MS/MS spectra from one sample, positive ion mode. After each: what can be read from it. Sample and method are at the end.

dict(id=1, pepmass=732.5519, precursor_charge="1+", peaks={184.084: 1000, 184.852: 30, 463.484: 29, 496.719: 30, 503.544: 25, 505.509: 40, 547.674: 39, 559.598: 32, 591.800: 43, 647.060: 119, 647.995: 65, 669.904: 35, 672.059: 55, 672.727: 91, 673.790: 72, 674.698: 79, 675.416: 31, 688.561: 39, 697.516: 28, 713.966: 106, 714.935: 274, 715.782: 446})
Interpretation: Ion formula probably C40H79NO8P+. Some main peaks are unassigned, so the spectrum may be mixed. RT 90.1 min.

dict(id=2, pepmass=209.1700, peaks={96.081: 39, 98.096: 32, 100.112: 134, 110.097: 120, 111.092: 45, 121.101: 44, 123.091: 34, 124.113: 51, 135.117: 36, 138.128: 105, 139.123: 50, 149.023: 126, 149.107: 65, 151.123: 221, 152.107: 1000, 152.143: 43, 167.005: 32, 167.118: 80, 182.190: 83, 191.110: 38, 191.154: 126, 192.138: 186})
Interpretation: Unassigned. RT 88.7 min.

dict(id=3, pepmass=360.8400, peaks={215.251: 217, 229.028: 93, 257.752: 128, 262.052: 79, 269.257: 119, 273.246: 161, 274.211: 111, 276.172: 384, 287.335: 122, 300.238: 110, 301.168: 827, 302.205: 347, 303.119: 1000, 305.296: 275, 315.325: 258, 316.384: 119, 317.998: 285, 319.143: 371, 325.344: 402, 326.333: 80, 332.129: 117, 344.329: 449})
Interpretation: Reads as inorganic or metal-containing ion. This scan alone may not settle the call. RT 84.0 min.

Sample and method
Organism: Homo sapiens
Acquired on: LTQ Orbitrap Velos
Time: 12 h
Material: primary human airway epithelial cells
Method: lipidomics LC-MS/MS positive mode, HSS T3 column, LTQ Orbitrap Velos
Treatment: mock infection
Dataset: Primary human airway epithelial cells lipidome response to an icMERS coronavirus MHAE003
